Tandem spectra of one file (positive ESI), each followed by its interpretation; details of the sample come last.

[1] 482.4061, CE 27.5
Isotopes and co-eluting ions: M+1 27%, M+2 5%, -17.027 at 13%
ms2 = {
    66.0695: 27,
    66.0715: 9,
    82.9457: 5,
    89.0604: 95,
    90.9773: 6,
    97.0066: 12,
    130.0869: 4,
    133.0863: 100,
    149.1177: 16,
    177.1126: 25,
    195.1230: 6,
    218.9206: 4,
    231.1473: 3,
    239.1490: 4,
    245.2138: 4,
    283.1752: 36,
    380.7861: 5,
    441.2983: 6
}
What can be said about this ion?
Likely formula C25H52O7 ([M+NH4]+, ion C25H56NO7+). Likely class: Organooxygen compounds. RT 15.6 min.
Possible structures for C25H52O7 [M+NH4]+ (probability): CCCCCCCCCCCCCOCCOCCOCCOCCOCCOCCO: 27%; CCCCCCCCCCCC(C)OCCOCCOCCOCCOCCOCCO (in silico): 8%; something else: 65%

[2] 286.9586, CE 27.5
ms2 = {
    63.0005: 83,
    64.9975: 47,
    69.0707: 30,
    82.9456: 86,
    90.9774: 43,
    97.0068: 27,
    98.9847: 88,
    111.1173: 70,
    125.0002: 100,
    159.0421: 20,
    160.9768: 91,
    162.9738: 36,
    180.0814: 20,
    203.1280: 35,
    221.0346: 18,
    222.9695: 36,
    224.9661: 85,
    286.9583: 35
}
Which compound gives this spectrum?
The ion is C6H13Cl3O4P+. What was isolated is the M+2 isotope of that ion. The spectrum may be mixed. RT 15.6 min.

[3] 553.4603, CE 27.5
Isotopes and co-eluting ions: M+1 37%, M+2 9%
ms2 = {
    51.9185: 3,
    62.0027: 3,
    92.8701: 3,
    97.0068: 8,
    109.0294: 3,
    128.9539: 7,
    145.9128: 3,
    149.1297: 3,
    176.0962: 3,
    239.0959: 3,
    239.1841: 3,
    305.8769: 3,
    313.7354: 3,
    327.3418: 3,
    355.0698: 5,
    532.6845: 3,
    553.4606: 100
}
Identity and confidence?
The ion is C35H62NaO3+. Another ion of the same compound would help confirm this. RT 15.6 min.

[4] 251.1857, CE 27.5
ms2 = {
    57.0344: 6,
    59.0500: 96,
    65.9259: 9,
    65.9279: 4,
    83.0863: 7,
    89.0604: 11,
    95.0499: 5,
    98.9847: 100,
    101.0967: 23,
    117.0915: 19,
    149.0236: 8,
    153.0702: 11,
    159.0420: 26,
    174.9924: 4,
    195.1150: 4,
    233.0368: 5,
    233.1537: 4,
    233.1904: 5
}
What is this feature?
Peaks explained: 117.0915 C6H13O2+, 101.0967 C6H13O+, 89.0604 C4H9O2+, 83.0863 C6H11+, 59.0500 C3H7O+, 57.0344 C3H5O+. Likely formula C12H26O5 ([M+H]+, ion C12H27O5+). The spectrum may be mixed. RT 15.7 min.
Possible structures for C12H26O5 [M+H]+ (probability): Tetrapropylene glycol, CC(O)COC(C)COC(C)COC(C)CO: 31%; 1-[2-[2-(2-hydroxypropoxy)propoxy]propoxy]propan-2-ol, CC(O)COCC(C)OCC(C)OCC(C)O: 6%; 3-[3-[3-(3-hydroxypropoxy)propoxy]propoxy]propan-1-ol, OCCCOCCCOCCCOCCCO: 5%; CC(O)COC(C)COCC(C)OCC(C)O: 3%; something else: 55%

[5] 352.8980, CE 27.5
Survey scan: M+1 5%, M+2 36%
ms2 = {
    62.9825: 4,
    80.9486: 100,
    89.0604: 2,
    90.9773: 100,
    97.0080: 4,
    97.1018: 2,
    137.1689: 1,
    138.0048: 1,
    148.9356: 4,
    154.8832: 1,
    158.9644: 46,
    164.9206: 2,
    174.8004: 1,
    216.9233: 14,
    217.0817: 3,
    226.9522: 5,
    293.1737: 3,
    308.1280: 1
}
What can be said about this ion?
Likely inorganic or metal-containing ion. RT 15.7 min.

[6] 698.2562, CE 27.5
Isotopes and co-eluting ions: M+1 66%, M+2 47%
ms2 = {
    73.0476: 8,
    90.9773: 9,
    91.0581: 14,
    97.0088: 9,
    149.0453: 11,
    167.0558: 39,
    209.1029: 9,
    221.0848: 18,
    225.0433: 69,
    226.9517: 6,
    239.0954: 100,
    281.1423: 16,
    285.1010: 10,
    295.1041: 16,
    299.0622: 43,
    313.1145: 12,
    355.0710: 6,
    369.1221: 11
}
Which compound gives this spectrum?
Likely siloxane background ion. RT 15.7 min.

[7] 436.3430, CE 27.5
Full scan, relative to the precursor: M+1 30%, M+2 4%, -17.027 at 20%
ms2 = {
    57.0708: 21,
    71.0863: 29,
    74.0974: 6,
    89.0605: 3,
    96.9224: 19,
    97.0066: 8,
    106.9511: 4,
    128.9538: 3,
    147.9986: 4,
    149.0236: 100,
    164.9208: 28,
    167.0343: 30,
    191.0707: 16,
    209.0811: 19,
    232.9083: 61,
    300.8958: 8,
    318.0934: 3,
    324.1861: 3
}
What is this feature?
[M+NH4]+ of C26H42O4; a weak lead is Diisononyl phthalate, CC(C)CCCCCCOC(=O)c1ccccc1C(=O)OCCCCCCC(C)C or something close to it. Likely class: Benzene and substituted derivatives. RT 15.7 min.
Possible structures for C26H42O4 [M+NH4]+ (probability): Diisononyl phthalate, CC(C)CCCCCCOC(=O)c1ccccc1C(=O)OCCCCCCC(C)C: 27%; 3-O-pentadecyl 1-O-propyl benzene-1,3-dicarboxylate, CCCCCCCCCCCCCCCOC(=O)c1cccc(C(=O)OCCC)c1: 3%; Dinonyl phthalate, CCCCCCCCCOC(=O)c1ccccc1C(=O)OCCCCCCCCC: 3%; Octyl decyl phthalate, CCCCCCCCCCOC(=O)c1ccccc1C(=O)OCCCCCCCC: 3%; something else: 64%

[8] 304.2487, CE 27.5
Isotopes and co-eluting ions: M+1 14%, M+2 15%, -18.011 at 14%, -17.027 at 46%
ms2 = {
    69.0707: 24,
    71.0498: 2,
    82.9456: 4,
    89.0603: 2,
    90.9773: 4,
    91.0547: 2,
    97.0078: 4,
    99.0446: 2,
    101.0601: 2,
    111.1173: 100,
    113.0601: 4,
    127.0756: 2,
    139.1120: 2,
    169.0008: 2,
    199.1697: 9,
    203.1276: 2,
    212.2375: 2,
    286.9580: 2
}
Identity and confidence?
[M+NH4]+ of C16H30O4, probably 2,2,4-Trimethyl-1,3-pentadienol diisobutyrate, CC(C)C(=O)OCC(C)(C)C(OC(=O)C(C)C)C(C)C. RT 15.8 min.
Possible structures for C16H30O4 [M+NH4]+ (probability): 2,2,4-Trimethyl-1,3-pentadienol diisobutyrate, CC(C)C(=O)OCC(C)(C)C(OC(=O)C(C)C)C(C)C: 88%; (3-butanoyloxy-2,2,4-trimethylpentyl) butanoate, CCCC(=O)OCC(C)(C)C(OC(=O)CCC)C(C)C: 4%; something else: 8%

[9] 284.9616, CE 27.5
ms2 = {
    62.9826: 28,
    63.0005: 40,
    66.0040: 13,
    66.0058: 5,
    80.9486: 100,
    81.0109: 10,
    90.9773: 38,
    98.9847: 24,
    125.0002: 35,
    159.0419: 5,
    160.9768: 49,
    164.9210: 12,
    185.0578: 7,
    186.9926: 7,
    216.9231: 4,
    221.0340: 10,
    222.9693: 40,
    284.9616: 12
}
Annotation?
[M+H]+ of C6H12Cl3O4P: Tris(2-chloroethyl) phosphate, O=P(OCCCl)(OCCCl)OCCCl. The spectrum may be mixed. RT 15.8 min.

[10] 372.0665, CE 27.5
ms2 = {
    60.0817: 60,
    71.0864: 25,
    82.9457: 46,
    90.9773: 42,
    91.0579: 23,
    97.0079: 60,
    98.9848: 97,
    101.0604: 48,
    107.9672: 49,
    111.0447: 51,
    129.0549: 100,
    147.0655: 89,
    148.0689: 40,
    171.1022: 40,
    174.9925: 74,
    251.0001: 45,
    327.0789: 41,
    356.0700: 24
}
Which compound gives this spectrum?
Small ions: 171.1022 C9H15O3+, 147.0655 C6H11O4+, 129.0549 C6H9O3+, 111.0447 C6H7O2+, 101.0604 C5H9O2+. The spectrum may be mixed. RT 15.8 min.

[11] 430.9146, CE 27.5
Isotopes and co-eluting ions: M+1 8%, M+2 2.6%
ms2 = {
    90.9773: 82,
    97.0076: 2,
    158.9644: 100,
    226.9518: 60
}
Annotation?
Reads as salt cluster ion (C6H6O12Na7+). RT 15.8 min.

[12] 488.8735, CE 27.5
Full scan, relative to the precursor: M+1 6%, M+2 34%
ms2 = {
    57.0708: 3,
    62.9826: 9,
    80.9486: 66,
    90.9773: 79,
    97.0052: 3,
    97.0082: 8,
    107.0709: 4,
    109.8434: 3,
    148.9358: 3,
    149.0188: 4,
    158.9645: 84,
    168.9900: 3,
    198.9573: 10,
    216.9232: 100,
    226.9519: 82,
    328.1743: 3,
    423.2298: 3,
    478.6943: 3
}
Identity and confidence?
Likely inorganic or metal-containing ion. RT 15.8 min.

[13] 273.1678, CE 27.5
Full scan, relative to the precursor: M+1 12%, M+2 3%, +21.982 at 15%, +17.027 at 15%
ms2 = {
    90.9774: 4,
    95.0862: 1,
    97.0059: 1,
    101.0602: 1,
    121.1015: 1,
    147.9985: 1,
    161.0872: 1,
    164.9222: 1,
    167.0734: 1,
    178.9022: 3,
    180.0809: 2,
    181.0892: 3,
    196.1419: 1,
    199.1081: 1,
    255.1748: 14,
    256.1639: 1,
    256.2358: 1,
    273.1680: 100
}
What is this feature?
The ion is C12H26NaO5+. Another ion of the same compound would help confirm this. RT 15.8 min.

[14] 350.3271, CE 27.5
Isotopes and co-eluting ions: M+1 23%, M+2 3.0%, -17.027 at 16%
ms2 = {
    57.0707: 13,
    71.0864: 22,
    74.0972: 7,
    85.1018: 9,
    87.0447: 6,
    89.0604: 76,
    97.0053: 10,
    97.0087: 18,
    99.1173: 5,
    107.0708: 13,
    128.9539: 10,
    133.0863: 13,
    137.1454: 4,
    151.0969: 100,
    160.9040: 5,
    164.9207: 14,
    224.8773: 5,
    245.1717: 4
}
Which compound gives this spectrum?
Fragment formulas: 151.0969 C6H15O4+, 107.0708 C4H11O3+, 87.0447 C4H7O2+, 85.1018 C6H13+, 71.0864 C5H11+, 57.0707 C4H9+. Likely formula C19H40O4 ([M+NH4]+, ion C19H44NO4+). Likely class: Organooxygen compounds. RT 15.8 min.
Possible structures for C19H40O4 [M+NH4]+ (probability): 2-[2-(2-tridecoxyethoxy)ethoxy]ethanol, CCCCCCCCCCCCCOCCOCCOCCO: 50%; 2-[2-(2-tridecan-2-yloxyethoxy)ethoxy]ethanol, CCCCCCCCCCCC(C)OCCOCCOCCO: 7%; 2-[2-[2-(11-methyldodecoxy)ethoxy]ethoxy]ethanol, CC(C)CCCCCCCCCCOCCOCCOCCO: 3%; something else: 40%

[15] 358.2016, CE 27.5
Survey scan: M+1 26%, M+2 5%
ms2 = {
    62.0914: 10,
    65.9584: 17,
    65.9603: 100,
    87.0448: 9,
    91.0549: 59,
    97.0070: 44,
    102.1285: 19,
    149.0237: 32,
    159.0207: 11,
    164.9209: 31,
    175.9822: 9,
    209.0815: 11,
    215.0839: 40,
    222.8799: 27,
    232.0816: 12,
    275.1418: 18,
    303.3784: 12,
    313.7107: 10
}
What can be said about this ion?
Ion formula probably C21H28NO4+. Much of the strong signal is not assigned to this ion. RT 15.8 min.

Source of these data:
Species: Homo sapiens
Mass spectrometer: Thermo Q Exactive Orbitrap
Study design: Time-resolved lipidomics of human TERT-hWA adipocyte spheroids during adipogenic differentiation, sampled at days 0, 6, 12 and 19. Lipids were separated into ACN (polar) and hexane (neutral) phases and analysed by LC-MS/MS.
Extract: ACN phase
Method: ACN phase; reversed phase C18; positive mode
Treatment: adipogenic differentiation cocktail
Time: day 12
Strain: TERT-hWA
Material: Adipocyte spheroids
Title: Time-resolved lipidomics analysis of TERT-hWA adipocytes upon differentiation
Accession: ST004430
